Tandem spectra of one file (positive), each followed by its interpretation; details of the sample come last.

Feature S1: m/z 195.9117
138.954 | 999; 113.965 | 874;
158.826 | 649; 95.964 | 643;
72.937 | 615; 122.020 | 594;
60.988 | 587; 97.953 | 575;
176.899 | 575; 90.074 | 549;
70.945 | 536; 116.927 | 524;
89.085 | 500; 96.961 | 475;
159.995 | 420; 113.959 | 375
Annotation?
Reads as inorganic or metal-containing ion. A better scan would help confirm this. Confidence 0.78. It comes off at 4.7 min. CE 15.

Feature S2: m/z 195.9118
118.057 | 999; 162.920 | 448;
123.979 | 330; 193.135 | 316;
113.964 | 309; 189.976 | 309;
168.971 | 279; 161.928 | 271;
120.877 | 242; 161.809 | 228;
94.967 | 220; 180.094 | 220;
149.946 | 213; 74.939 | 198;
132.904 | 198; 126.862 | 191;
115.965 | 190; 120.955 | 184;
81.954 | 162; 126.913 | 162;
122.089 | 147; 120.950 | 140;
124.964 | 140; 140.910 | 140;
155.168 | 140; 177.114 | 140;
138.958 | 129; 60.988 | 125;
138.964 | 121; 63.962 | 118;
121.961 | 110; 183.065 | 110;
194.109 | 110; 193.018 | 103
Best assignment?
Reads as inorganic or metal-containing ion. A better scan would help confirm this. Confidence 0.77. It comes off at 5.1 min. CE 15.

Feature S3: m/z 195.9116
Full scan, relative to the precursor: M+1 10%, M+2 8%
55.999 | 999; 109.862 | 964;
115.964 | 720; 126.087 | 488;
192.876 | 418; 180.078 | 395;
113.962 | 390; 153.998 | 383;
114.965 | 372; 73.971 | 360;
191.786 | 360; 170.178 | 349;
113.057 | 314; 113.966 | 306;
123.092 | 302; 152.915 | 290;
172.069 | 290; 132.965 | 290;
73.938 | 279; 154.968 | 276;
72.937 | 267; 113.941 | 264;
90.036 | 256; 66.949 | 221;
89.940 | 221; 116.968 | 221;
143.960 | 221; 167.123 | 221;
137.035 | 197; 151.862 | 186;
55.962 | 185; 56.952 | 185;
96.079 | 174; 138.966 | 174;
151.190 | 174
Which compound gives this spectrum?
Reads as inorganic or metal-containing ion. A better scan would help confirm this. Confidence 0.78. It comes off at 5.0 min. CE 15.

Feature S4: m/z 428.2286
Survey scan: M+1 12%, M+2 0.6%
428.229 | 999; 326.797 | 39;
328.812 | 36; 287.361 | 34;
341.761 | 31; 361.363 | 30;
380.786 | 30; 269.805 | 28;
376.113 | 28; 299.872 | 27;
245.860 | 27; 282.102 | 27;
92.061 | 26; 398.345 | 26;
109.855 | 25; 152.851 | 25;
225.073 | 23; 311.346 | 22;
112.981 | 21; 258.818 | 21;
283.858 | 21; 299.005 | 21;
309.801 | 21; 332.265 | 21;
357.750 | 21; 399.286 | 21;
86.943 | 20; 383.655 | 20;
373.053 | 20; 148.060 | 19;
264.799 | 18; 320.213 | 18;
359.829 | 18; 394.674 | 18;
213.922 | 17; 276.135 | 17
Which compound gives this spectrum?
Reads as multiply charged ion. This ion alone may not settle the call. Confidence 0.90. It comes off at 5.2 min. CE 15.

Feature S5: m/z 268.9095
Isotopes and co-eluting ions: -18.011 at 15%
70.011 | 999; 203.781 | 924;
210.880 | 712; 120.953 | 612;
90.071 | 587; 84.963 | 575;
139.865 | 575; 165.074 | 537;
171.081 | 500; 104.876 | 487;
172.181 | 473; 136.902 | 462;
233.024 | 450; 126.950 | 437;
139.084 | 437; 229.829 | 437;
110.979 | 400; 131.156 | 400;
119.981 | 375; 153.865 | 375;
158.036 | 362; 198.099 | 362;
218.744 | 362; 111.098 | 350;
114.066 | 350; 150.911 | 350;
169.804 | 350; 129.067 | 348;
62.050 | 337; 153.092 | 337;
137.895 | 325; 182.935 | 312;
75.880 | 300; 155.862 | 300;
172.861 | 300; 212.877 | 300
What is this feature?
No formula scored well. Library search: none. It comes off at 4.9 min. CE 15.

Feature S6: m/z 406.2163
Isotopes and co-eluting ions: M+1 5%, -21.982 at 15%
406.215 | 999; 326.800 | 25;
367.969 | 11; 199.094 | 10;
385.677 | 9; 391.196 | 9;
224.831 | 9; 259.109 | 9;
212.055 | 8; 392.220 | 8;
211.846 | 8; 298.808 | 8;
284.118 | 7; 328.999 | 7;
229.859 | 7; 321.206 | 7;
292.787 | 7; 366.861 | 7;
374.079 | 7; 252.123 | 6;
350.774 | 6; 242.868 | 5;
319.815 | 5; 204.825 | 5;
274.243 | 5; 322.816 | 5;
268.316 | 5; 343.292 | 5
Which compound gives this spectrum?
Reads as multiply charged ion. This ion alone may not settle the call. Confidence 0.90. It comes off at 4.6 min. CE 15.

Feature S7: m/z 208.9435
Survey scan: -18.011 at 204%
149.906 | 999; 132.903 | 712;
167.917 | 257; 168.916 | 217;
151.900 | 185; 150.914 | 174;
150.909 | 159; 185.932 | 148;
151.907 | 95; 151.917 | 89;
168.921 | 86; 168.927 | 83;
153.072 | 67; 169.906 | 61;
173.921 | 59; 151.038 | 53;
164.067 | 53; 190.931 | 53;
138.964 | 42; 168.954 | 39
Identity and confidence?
Reads as inorganic or metal-containing ion. Confidence 0.80. It comes off at 4.9 min. CE 15.

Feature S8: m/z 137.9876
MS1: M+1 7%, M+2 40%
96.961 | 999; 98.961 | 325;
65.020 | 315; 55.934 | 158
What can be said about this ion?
Reads as inorganic or metal-containing ion. A better scan would help confirm this. Confidence 0.78. It comes off at 4.8 min. CE 15.

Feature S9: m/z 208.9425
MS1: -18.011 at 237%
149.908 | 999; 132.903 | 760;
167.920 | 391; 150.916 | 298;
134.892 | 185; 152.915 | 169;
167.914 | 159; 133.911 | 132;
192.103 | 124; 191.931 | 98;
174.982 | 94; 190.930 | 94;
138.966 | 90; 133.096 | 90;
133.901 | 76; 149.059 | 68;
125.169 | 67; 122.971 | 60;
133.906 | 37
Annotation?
Reads as inorganic or metal-containing ion. Confidence 0.80. It comes off at 4.7 min. CE 15.

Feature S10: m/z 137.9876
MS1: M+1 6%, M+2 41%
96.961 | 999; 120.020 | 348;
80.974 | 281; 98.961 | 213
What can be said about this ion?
Reads as inorganic or metal-containing ion. A better scan would help confirm this. Confidence 0.78. It comes off at 5.1 min. CE 15.

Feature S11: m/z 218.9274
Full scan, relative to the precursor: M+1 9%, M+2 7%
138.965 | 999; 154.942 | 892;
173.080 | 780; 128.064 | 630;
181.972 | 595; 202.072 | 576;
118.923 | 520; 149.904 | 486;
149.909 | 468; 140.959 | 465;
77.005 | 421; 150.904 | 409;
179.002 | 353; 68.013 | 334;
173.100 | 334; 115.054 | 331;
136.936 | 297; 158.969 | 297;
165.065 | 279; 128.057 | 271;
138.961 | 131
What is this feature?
No formula scored well. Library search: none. It comes off at 5.2 min. CE 15.

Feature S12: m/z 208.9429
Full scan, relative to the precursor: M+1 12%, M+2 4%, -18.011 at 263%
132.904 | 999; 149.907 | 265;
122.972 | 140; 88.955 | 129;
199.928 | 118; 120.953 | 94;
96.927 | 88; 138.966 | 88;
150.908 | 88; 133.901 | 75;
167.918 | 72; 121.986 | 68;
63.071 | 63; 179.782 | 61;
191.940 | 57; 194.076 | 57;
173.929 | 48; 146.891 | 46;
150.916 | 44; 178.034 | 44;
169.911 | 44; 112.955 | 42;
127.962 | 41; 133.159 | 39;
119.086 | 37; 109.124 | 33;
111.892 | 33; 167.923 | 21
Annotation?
Reads as inorganic or metal-containing ion. A better scan would help confirm this. Confidence 0.78. It comes off at 4.8 min. CE 15.

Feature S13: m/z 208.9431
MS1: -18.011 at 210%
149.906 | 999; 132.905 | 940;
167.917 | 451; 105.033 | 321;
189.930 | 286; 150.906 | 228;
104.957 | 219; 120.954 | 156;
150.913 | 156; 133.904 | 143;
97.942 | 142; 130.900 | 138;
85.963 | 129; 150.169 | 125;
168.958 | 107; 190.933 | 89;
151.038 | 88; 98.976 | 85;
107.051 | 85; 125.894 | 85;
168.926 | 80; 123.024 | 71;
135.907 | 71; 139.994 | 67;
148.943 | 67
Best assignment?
Reads as inorganic or metal-containing ion. A better scan would help confirm this. Confidence 0.78. It comes off at 5.2 min. CE 15.

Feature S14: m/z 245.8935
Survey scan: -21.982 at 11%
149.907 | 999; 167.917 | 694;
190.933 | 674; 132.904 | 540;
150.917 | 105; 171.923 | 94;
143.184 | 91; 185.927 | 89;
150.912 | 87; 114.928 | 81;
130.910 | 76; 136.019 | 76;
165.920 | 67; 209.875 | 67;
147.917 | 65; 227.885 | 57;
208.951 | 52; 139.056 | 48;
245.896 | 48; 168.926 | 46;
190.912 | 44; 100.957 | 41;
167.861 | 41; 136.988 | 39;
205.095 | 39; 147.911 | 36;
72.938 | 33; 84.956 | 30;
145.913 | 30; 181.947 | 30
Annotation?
Reads as inorganic or metal-containing ion. Confidence 0.80. It comes off at 5.1 min. CE 15.

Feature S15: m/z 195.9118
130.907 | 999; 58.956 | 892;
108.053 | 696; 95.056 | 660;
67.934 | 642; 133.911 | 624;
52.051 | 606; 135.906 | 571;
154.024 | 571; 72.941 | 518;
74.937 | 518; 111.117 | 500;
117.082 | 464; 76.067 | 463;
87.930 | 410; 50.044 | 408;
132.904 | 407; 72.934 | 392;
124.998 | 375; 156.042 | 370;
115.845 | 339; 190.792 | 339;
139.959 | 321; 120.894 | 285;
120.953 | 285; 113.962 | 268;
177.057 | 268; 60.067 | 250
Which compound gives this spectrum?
Reads as inorganic or metal-containing ion. A better scan would help confirm this. Confidence 0.78. It comes off at 5.2 min. CE 15.

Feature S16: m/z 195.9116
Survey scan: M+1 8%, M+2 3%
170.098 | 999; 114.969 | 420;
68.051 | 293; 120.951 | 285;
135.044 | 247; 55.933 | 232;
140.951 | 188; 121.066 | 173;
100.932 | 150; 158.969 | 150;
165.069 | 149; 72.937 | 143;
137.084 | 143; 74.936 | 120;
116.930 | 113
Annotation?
Reads as inorganic or metal-containing ion. A better scan would help confirm this. Confidence 0.78. It comes off at 4.5 min. CE 15.

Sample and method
Acquired on: Waters SYNAPT G2-S
